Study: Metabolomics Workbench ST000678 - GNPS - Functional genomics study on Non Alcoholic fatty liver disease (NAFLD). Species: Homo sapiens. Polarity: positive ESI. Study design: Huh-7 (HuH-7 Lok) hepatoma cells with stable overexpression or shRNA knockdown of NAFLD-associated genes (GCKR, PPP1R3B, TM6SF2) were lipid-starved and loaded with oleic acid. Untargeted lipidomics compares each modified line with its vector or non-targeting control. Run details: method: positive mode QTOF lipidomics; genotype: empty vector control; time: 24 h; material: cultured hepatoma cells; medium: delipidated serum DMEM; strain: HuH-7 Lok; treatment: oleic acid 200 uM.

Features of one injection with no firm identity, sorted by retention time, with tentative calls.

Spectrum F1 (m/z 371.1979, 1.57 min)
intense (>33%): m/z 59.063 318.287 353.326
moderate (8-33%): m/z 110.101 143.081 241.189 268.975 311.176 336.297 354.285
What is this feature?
Neutral losses: C2H4O2 to 311.176. Low-mass fragments fit 143.081 C6H11N2O2+. No confident formula. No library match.

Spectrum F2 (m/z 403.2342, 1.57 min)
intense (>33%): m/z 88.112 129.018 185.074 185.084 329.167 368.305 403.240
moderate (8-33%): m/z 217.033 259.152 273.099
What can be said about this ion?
Low-mass fragments fit 88.112 C5H14N+. No confident formula. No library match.

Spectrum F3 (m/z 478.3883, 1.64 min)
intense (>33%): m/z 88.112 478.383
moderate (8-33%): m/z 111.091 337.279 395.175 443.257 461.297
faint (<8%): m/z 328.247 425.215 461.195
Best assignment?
Low-mass fragments fit 111.091 C6H11N2+, 88.112 C5H14N+. No confident formula. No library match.

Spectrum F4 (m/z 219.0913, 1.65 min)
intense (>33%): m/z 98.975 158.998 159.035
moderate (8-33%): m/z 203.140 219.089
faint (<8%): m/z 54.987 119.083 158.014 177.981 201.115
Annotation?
Reads as metal adduct ion. Confidence 0.71.

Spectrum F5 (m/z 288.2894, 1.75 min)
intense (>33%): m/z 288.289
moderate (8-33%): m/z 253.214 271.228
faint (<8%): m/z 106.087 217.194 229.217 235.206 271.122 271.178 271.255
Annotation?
Tentative composition C17H38NO2+.

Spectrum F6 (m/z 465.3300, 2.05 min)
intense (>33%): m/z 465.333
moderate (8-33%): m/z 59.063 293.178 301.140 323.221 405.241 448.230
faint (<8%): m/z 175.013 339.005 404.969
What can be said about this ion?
No confident formula. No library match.

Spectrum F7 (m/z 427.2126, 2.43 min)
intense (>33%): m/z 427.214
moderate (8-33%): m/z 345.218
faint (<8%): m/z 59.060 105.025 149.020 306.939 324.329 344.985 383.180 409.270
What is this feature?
Low-mass fragments fit 59.060 C2H7N2+. No confident formula. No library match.

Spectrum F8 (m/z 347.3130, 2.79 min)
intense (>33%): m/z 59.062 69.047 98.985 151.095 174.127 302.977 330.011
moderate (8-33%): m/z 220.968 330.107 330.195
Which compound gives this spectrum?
No confident formula. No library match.

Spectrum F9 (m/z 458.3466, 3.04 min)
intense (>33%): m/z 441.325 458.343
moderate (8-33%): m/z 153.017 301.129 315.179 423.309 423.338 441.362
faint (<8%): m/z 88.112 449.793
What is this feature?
Neutral losses: H2O + NH3 to 423.309. Low-mass fragments fit 88.112 C5H14N+. No confident formula. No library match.

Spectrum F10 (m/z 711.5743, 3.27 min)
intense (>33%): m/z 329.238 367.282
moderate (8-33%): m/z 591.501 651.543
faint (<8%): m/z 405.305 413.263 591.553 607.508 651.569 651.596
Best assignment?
Tentative composition C40H80NaO8+. This ion alone may not settle the call. Confidence 0.78.

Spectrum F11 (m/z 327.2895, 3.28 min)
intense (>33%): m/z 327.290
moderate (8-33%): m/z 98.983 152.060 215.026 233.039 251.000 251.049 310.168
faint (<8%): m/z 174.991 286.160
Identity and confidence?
Tentative composition C20H39O3+. This ion alone may not settle the call.

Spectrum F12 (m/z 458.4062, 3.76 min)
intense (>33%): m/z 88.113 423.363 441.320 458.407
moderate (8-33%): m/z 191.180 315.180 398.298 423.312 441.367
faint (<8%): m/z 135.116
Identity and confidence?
Low-mass fragments fit 135.116 C10H15+, 88.113 C5H14N+. No confident formula. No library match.

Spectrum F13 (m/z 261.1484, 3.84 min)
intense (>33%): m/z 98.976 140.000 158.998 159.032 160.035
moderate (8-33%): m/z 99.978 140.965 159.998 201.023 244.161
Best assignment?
No confident formula. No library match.

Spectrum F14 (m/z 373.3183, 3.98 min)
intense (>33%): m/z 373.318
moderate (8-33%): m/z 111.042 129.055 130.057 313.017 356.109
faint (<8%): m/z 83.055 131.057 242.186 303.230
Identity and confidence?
Low-mass fragments fit 129.055 C6H9O3+. No confident formula. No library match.

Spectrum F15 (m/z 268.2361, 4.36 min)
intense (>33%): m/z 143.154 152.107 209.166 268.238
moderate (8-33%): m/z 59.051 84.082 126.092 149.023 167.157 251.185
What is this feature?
Low-mass fragments fit 143.154 C8H19N2+. No confident formula. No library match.

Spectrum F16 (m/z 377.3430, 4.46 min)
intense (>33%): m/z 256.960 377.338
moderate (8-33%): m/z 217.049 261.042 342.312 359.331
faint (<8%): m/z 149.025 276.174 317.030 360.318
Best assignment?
Neutral losses: H2O to 359.331. No confident formula. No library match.

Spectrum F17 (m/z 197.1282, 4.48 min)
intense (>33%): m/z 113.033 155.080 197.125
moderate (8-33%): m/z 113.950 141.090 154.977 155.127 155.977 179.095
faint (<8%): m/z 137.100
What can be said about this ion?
Neutral losses: C3H6 to 155.080. No confident formula. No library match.

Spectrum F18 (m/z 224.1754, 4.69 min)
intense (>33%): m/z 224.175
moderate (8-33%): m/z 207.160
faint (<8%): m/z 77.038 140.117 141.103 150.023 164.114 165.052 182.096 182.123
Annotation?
Low-mass fragments fit 141.103 C7H13N2O+, 77.038 C6H5+. No confident formula. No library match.

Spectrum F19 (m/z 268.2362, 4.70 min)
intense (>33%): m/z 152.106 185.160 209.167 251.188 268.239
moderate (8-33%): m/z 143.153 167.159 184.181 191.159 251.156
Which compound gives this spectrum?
No confident formula. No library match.

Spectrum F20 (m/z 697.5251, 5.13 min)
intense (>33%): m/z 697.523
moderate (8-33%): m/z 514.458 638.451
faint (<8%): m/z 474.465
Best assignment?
C37H75N2NaO6P+; most likely C37H75N2O6P as [M+Na]+. No structure assigned. Confidence 0.88.
Peak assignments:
- m/z 638.451 C34H66NNaO6P+
- m/z 697.523 precursor

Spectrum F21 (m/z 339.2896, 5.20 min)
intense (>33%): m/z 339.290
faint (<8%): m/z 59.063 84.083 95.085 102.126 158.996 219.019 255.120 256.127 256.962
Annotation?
Low-mass fragments fit 95.085 C7H11+. No confident formula. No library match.

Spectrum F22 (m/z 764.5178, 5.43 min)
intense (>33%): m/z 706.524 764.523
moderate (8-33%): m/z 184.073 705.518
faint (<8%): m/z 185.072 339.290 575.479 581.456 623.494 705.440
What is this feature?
Tentative composition C41H76NNaO8P+. This ion alone may not settle the call.

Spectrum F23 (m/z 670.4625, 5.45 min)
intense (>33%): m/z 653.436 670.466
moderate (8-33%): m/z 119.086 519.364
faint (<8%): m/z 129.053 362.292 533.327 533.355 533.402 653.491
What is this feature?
C40H64NO7+; most likely C40H60O7 as [M+NH4]+. No structure assigned. Confidence 0.77.
Possible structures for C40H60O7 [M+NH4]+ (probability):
- CCCCCCCCCCCCCCCCCC(=O)OCC(O)C1OC(c2ccc(C)cc2)OC2COC(c3ccc(C)cc3)OC21 30%
- CCCCCCCCCCCCCCCCCC(=O)OCC(O)C1OC(c2ccc(C)c(C)c2)OC2COC(c3ccccc3)OC21 (in silico) 3%
- CCCCCCCCCCCCCCCC(=O)OCC(O)C1OC(c2ccc(CC)cc2)OC2COC(c3ccc(CC)cc3)OC21 (in silico) 3%
- other 64%
Peak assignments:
- m/z 119.086 C9H11+
- m/z 519.364 C31H51O6+
- m/z 653.436 C40H61O7+
- m/z 670.466 precursor

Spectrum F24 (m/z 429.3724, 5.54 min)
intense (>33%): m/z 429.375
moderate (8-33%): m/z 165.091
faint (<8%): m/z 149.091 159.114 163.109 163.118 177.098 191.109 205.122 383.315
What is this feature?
Low-mass fragments fit 165.091 C10H13O2+. Ranked ion formulas (unconfirmed): C29H49O2+, score 0.42. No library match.

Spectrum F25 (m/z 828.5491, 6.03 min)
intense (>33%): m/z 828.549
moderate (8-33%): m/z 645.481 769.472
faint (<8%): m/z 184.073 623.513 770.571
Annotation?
Likely the lipid PC 38:6 (C46H80NO8P, [M+Na]+). Confidence 0.82.
Peak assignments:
- m/z 769.472 C43H71NaO8P+
- m/z 828.549 precursor

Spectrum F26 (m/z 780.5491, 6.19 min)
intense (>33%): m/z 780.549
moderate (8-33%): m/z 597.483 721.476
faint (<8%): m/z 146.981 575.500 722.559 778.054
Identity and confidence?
C42H80NNaO8P+; most likely C42H80NO8P as [M+Na]+. No structure assigned. Confidence 0.79.
Peak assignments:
- m/z 146.981 C2H5NaO4P+
- m/z 721.476 C39H71NaO8P+
- m/z 780.549 precursor

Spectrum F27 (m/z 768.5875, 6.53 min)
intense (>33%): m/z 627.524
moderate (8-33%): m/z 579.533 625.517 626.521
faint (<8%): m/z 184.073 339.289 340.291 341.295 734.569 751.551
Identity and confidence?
Tentative composition C44H83NO7P+. Confidence 0.75.
Peak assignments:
- m/z 579.533 C37H71O4+

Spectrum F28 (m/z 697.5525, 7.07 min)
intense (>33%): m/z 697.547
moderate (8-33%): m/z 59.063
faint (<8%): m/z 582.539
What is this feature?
Tentative composition C43H73N2O5+. This ion alone may not settle the call.

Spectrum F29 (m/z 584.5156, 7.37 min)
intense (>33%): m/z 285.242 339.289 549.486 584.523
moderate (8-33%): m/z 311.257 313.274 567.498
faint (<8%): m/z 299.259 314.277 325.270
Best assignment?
Tentative composition C35H68NO5+. The selected precursor is its M+2 isotope peak.

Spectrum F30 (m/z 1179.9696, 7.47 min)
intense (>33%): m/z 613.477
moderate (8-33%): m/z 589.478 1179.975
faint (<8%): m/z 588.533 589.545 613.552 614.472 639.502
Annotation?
Tentative composition C72H132NaO10+. This ion alone may not settle the call. Much of the strong signal is not assigned to this ion.

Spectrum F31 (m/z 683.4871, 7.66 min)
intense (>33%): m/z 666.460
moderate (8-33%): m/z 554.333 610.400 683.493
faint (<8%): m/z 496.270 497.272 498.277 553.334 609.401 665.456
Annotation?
Neutral losses: NH3 to 666.460. Ranked ion formulas (unconfirmed): C43H63N4O3+, score 0.12. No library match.

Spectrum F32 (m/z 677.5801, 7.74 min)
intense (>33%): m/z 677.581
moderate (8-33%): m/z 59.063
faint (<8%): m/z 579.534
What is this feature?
Tentative composition C41H77N2O5+. This ion alone may not settle the call.

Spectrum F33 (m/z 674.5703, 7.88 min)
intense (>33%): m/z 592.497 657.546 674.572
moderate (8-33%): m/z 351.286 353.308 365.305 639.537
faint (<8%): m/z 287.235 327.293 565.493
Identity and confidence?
The ion is C42H76NO5+. Class: Glycerolipids. Confidence 0.97.
Peak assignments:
- m/z 287.235 C20H31O+
- m/z 353.308 C25H39N+•
- m/z 365.305 C23H41O3+
- m/z 639.537 C42H71O4+
- m/z 657.546 C42H73O5+
- m/z 674.572 precursor

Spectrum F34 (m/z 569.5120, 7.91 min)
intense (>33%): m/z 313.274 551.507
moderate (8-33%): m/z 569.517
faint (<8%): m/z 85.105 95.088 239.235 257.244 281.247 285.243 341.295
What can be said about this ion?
The ion is C35H69O5+. This ion alone may not settle the call.
